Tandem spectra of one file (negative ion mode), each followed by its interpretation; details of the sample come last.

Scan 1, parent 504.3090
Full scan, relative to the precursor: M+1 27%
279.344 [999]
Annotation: Best ion formula, uncertain: C25H47NO7P-. Another ion of the same compound would help confirm this. Some main peaks are unassigned, so the spectrum may be mixed. Observed at 4935 s. CE 35.

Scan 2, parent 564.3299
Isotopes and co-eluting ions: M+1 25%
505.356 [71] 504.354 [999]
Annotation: Best ion formula, uncertain: C27H51NO9P-. A better scan would help confirm this. Observed at 4930 s. CE 35.

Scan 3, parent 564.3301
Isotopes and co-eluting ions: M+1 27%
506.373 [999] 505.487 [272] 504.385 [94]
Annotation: Best ion formula, uncertain: C27H51NO9P-. A better scan would help confirm this. Some main peaks are unassigned, so the spectrum may be mixed. Observed at 4914 s. CE 35.

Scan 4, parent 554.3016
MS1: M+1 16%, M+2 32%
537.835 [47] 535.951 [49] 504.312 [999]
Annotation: Best ion formula, uncertain: C26H50ClNO7P-. Observed at 4922 s. CE 35.

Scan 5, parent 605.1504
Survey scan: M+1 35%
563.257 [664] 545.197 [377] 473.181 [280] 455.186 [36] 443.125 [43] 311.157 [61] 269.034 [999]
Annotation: Best ion formula, uncertain: C28H29O15-. A better scan would help confirm this. Some main peaks are unassigned, so the spectrum may be mixed. Observed at 4958 s. CE 35.

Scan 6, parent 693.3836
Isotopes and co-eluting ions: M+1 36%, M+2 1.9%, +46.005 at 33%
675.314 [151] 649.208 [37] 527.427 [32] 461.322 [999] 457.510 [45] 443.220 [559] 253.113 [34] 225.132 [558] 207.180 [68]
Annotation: Best ion formula, uncertain: C37H57O12-. A better scan would help confirm this. Some main peaks are unassigned, so the spectrum may be mixed. Observed at 4965 s. CE 35.

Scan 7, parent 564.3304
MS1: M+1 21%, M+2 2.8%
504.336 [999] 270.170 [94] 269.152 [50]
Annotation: Best ion formula, uncertain: C27H51NO9P-. A better scan would help confirm this. Some main peaks are unassigned, so the spectrum may be mixed. Observed at 4953 s. CE 35.

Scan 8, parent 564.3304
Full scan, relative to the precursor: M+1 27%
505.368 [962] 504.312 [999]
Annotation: Best ion formula, uncertain: C27H51NO9P-. Observed at 4904 s. CE 35.

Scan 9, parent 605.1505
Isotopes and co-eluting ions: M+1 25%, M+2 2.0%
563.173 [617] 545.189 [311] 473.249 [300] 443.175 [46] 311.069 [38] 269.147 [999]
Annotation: Best ion formula, uncertain: C28H29O15-. A better scan would help confirm this. Some main peaks are unassigned, so the spectrum may be mixed. Observed at 4962 s. CE 35.

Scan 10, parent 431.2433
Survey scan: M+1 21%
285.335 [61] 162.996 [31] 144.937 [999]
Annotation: Best ion formula, uncertain: C25H35O6-. A better scan would help confirm this. Some main peaks are unassigned, so the spectrum may be mixed. Observed at 4988 s. CE 35.

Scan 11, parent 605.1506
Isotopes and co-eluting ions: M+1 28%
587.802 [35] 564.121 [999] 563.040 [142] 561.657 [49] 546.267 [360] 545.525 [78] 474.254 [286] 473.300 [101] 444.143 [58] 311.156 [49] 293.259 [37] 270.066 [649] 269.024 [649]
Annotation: Best ion formula, uncertain: C28H29O15-. A better scan would help confirm this. Some main peaks are unassigned, so the spectrum may be mixed. Observed at 4954 s. CE 35.

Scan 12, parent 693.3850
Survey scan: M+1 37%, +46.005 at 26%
675.389 [150] 649.102 [45] 461.168 [999](C20H29O12-) 443.264 [415](C23H39O8-) 387.288 [33] 299.144 [34] 253.145 [39] 249.232 [123] 225.071 [541] 207.091 [81]
Annotation: Best ion formula, uncertain: C37H57O12-. Observed at 4959 s. CE 35.

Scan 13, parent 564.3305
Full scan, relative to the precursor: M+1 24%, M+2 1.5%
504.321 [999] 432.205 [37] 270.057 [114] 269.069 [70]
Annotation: Tentatively the lipid LPC 18:2 (C26H50NO7P, [M+HCOO]-). Observed at 4956 s. CE 35.

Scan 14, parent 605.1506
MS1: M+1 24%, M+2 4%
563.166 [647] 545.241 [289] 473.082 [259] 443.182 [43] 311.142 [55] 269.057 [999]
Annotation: Best ion formula, uncertain: C28H29O15-. A better scan would help confirm this. Some main peaks are unassigned, so the spectrum may be mixed. Observed at 4986 s. CE 35.

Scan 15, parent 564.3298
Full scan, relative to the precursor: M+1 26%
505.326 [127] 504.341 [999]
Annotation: Best ion formula, uncertain: C27H51NO9P-. A better scan would help confirm this. Observed at 4935 s. CE 35.

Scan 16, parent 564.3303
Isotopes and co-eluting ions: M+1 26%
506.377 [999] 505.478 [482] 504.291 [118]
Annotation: Best ion formula, uncertain: C27H51NO9P-. A better scan would help confirm this. Some main peaks are unassigned, so the spectrum may be mixed. Observed at 4910 s. CE 35.

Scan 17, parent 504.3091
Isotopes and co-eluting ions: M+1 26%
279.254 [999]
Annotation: Best ion formula, uncertain: C25H47NO7P-. Another ion of the same compound would help confirm this. Observed at 4938 s. CE 35.

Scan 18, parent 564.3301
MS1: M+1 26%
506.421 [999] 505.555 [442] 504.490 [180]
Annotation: Best ion formula, uncertain: C27H51NO9P-. A better scan would help confirm this. Some main peaks are unassigned, so the spectrum may be mixed. Observed at 4912 s. CE 35.

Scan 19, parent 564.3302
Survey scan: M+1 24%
504.346 [999] 270.127 [50](C13H21NO3P-) 269.071 [50]
Annotation: Composition C27H51NO9P-; not identified further. A better scan would help confirm this. Observed at 4951 s. CE 35.

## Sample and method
Listed for the study as a whole: Petroselinum crispum, blank sample
Mass spectrometer: LTQ-FT (Thermo Fisher Scientific)
Sample metadata: treatment: greenhouse grown; organism: Petroselinum crispum; tissue: shoot
Dataset: LC-MS analysis of parsley
